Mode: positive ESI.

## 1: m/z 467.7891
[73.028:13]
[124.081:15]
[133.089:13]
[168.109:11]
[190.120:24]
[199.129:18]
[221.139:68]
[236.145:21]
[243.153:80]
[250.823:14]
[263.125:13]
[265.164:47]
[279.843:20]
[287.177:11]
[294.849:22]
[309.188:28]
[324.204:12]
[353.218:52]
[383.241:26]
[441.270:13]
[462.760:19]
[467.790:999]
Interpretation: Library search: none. No confident formula. Eluted at 12.8 min.

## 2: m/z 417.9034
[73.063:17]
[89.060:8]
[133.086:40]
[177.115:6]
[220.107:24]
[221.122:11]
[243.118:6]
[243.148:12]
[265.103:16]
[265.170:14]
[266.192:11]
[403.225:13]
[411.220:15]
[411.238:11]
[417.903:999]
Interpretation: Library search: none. No confident formula. Eluted at 11.6 min.

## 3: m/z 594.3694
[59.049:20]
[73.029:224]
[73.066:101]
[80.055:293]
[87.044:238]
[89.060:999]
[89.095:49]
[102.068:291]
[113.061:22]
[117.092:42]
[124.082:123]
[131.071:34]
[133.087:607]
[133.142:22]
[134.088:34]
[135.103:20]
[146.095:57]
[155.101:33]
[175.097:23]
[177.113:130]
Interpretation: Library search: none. No confident formula. Eluted at 12.6 min.

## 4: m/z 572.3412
[67.016:218]
[73.029:310] C3H5O2+
[73.065:201] C4H9O+
[80.055:273]
[87.041:59]
[88.050:75]
[89.060:999] C4H9O2+ (piece *CCOCCO)
[91.076:53] C4H11O2+ (piece *CCOCCO)
[92.059:57]
[102.066:89] C3H8N3O+
[121.098:66] C4H13N2O2+
[133.086:374] C6H13O3+ (piece *CCOCCOCCO)
[143.065:49]
[144.074:191]
[146.096:259] C10H12N+
[154.090:149]
[175.096:56]
[177.114:209]
[188.102:179] C7H14N3O3+ (piece *COCCOCCOCCN=[N+]=[N-])
[221.139:148] C10H21O5+ (piece *CCOCCOCCOCCOCCO)
[305.155:74]
[481.269:45]
Interpretation: [M+H]+ of C24H49N3O12, probably [N-]=[N+]=NCCOCCOCCOCCOCCOCCOCCOCCOCCOCCOCCOCCO. Eluted at 12.7 min.
Chance of each structure for C24H49N3O12 [M+H]+: 73% [N-]=[N+]=NCCOCCOCCOCCOCCOCCOCCOCCOCCOCCOCCOCCO; 27% something else

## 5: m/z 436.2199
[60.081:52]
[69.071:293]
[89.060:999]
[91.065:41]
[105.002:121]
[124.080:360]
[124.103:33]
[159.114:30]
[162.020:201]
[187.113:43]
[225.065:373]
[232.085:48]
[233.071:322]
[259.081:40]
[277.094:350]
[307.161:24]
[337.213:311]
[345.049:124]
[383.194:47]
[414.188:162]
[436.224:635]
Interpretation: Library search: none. No confident formula. Eluted at 10.5 min.

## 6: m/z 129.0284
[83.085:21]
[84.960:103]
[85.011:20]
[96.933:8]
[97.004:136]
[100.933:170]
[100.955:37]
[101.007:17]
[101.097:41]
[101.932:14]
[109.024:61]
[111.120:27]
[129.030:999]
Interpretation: Reads as inorganic or metal-containing ion. This scan alone may not settle the call. Eluted at 10.4 min.

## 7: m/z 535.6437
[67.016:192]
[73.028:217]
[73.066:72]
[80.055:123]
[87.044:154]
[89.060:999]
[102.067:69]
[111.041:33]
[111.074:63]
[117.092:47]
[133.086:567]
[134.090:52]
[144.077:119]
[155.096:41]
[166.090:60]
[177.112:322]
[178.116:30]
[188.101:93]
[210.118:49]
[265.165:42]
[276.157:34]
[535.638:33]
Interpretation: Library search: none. No confident formula. Eluted at 12.3 min.

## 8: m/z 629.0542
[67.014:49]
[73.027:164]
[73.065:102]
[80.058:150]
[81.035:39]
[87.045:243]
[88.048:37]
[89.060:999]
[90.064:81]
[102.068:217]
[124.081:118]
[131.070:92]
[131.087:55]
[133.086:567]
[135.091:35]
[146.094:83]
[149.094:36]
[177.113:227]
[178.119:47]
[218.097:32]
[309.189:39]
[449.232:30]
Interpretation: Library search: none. No confident formula. Eluted at 12.7 min.

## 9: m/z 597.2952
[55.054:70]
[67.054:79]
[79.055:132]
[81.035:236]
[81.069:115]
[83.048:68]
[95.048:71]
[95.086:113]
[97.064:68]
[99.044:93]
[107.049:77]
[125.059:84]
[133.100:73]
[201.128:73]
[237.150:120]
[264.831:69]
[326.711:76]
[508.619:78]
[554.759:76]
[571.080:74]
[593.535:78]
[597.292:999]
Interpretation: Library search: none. No confident formula. Eluted at 9.4 min.

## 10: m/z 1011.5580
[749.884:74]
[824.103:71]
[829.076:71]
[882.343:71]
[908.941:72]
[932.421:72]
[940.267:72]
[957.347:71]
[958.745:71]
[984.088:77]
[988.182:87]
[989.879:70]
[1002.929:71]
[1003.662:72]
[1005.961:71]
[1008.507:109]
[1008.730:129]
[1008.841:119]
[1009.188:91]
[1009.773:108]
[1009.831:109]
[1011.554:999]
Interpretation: Tentative composition C43H88NaO24+. This ion alone may not settle the call. Eluted at 11.0 min.

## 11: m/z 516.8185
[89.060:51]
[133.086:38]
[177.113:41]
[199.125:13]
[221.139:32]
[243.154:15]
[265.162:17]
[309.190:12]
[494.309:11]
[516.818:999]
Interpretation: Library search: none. No confident formula. Eluted at 11.2 min.

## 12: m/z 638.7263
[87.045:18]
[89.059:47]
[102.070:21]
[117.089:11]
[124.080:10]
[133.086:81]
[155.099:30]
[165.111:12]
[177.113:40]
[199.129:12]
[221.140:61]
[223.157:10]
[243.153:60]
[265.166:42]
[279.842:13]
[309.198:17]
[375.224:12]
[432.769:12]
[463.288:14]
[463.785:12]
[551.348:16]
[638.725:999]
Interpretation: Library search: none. No confident formula. Eluted at 12.8 min.

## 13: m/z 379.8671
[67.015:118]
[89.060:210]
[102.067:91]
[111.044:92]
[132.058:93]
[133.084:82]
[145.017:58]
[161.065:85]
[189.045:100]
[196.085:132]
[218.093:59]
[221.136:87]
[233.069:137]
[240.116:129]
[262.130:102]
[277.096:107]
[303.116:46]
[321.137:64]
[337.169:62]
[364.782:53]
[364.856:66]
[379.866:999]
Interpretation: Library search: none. No confident formula. Eluted at 11.4 min.

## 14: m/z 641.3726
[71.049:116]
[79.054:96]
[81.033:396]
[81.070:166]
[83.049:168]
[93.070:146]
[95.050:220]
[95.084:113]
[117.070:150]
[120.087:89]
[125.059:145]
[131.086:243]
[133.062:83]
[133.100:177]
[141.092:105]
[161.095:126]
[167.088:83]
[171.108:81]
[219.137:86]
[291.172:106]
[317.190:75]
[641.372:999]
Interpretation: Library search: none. No confident formula. Eluted at 11.0 min.

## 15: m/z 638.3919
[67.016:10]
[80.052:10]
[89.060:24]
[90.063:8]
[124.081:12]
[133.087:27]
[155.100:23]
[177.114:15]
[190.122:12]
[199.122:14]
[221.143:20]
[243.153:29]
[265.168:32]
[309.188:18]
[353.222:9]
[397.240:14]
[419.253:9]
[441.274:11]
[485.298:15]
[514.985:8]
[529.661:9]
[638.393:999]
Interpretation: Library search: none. No confident formula. Eluted at 12.8 min.

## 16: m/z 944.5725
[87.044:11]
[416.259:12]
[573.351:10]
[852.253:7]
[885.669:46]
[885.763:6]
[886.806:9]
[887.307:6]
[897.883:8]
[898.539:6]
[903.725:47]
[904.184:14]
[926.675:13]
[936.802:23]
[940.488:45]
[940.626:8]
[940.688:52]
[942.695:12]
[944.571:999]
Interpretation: Tentative composition C42H87O22+. The selected precursor is its M+1 isotope peak. Eluted at 11.0 min.

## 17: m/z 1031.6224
[59.050:36]
[67.053:33]
[73.064:73]
[83.047:37]
[87.045:249]
[89.060:999] C4H9O2+
[113.061:70]
[117.092:39]
[131.071:55] C6H11O3+
[133.086:813] C6H13O3+
[134.087:37]
[161.119:41]
[175.098:130] C8H15O4+
[177.114:230]
[221.140:90]
[355.212:35]
[431.250:29]
[485.292:38]
[527.319:31]
[595.263:39]
[619.711:45]
[663.412:37]
Interpretation: Tentative composition C46H95O24+. This ion alone may not settle the call. Eluted at 11.2 min.

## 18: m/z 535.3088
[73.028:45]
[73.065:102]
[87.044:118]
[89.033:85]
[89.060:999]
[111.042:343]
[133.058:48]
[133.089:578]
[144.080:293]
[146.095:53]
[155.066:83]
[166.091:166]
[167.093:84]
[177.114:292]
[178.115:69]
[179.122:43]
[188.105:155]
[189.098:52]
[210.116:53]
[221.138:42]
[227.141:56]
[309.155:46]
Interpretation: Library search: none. No confident formula. Eluted at 12.3 min.

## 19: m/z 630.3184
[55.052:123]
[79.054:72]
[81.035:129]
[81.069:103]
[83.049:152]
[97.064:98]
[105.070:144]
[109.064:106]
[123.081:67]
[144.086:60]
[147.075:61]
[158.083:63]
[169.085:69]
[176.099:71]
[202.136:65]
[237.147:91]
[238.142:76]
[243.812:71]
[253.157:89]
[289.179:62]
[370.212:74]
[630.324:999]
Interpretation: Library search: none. No confident formula. Eluted at 9.4 min.

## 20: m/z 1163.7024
[59.051:24]
[71.050:21]
[73.028:20]
[73.065:26]
[87.045:246] C4H7O2+
[89.060:999] C4H9O2+
[89.095:24]
[113.060:22]
[117.093:20]
[131.071:106] C6H11O3+
[133.087:956] C6H13O3+
[157.085:20]
[161.117:28]
[175.096:75] C8H15O4+
[177.113:254] C8H17O4+
[219.123:40] C10H19O5+
[221.139:63] C10H21O5+
[265.165:32]
[309.189:24]
[353.217:23]
Interpretation: Tentative composition C52H107O27+. Eluted at 11.5 min.

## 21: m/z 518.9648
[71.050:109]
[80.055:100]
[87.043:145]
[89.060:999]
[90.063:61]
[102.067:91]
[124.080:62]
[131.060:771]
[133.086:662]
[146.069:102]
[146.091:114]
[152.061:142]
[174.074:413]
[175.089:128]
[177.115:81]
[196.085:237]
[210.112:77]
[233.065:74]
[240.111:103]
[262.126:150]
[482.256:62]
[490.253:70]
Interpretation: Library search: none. No confident formula. Eluted at 12.2 min.

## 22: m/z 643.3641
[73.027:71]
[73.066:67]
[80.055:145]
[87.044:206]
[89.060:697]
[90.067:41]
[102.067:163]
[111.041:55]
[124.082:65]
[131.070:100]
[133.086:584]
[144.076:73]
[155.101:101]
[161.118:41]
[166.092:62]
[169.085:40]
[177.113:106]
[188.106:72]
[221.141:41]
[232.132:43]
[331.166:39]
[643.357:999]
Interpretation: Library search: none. No confident formula. Eluted at 12.8 min.

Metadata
Sample origin: Mus musculus
MS platform: 6545 Q-TOF LC/MS
Extract: chloroform-methanol-water (1:3:1)
Health: ARDS
Treatment: ARDS, engineered EVs (IL4)
Latitude and longitude as deposited: 40.00 N, 83.02 W
Material: bronchoalveolar lavage fluid
Dataset: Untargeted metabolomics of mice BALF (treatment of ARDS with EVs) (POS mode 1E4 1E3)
Tags: BALF, Mouse, ARDS, lung inflammation, Extracellular vesicles
